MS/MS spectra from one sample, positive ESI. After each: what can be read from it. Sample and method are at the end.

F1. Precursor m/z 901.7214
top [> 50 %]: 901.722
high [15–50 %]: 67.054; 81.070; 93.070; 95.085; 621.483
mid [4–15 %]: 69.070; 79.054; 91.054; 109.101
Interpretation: Best ion formula, uncertain: C57H98NaO6+. Retention 280 s.

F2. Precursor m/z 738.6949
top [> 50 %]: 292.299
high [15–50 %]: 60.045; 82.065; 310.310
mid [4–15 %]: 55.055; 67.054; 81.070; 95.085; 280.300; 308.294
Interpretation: Best ion formula, uncertain: C46H92NO5+. Retention 287 s.

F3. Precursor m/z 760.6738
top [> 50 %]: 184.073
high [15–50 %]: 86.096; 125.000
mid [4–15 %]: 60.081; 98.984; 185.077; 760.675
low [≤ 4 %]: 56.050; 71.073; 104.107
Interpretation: Low-mass fragments fit 86.096 C5H12N+, 60.081 C3H10N+. Retention 291 s.

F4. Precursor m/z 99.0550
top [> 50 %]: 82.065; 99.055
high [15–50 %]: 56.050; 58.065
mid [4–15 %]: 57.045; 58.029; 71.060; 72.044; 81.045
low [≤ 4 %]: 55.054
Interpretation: Losses from the precursor: HCN to 72.044, HNCO to 56.050. C4H7N2O+; most likely C4H6N2O as [M+H]+. No structure assigned. Retention 281 s.

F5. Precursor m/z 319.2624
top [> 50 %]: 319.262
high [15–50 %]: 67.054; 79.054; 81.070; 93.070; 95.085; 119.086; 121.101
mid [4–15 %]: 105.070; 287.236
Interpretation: Losses from the precursor: CH4O to 287.236. Tentatively the lipid FA 20:3;O methyl ester (C21H36O3, [M+H-H2O]+). Retention 291 s.

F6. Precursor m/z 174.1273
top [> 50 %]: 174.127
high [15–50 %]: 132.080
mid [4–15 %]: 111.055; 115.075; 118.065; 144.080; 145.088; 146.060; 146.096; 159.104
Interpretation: Losses from the precursor: C2H4 to 146.096, C3H6 to 132.080, C4H8 to 118.065. [M+H]+ of C12H15N; best candidate, uncertain: 2,2,4-Trimethyl-1,2-dihydroquinoline, CC1=CC(C)(C)Nc2ccccc21. Class: Quinolines and derivatives. Retention 288 s.
Possible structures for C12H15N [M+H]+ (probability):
0.58 2,2,4-Trimethyl-1,2-dihydroquinoline, CC1=CC(C)(C)Nc2ccccc21
0.04 2-methyl-1-prop-1-en-2-yl-2,3-dihydroindole, C=C(C)N1c2ccccc2CC1C
0.38 other

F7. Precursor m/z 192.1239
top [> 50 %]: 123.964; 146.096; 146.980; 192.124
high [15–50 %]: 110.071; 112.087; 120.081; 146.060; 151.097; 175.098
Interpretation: Losses from the precursor: NH3 to 175.098. Best ion formula, uncertain: C9H14N5+. Retention 284 s.

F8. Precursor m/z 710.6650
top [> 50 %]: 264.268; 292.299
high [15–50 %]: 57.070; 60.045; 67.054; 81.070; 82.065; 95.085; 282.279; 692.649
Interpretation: Tentatively the lipid Cer 44:1;O4 (C44H87NO5, [M+H]+). Retention 285 s.

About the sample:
Sample origin: Mus musculus
Mass spectrometer: Q Exactive
Sample: health: uninfected; time: 89 days; stomach position: middle; material: stomach tissue; method: C8 reverse phase, positive ESI, Q Exactive Plus, ddMS2
Dataset: Mice GIMap Stomach Positive
